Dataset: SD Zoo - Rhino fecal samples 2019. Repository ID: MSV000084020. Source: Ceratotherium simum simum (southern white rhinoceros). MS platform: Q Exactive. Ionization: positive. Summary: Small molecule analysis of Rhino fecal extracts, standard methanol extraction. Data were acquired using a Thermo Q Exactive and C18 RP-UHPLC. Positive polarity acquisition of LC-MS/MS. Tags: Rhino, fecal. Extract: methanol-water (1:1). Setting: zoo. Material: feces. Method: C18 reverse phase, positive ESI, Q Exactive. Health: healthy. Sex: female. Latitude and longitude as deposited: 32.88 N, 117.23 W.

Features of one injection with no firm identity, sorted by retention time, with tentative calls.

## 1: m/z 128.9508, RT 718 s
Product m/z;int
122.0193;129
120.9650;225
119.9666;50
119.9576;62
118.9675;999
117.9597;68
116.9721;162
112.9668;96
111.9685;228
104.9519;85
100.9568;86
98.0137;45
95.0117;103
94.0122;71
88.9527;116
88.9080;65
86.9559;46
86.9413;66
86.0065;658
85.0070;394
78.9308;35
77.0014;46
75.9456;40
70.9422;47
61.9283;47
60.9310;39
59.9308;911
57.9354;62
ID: Reads as inorganic or metal-containing ion.

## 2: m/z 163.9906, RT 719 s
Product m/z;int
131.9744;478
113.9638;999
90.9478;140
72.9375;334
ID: Reads as inorganic or metal-containing ion.

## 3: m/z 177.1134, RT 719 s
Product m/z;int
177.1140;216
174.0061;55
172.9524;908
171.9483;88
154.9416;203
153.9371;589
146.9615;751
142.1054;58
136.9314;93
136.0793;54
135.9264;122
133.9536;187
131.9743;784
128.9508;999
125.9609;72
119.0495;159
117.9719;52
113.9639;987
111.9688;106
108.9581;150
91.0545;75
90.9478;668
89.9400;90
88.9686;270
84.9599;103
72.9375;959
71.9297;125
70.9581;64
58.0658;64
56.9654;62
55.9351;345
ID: Reads as inorganic or metal-containing ion. A better scan would help confirm this.
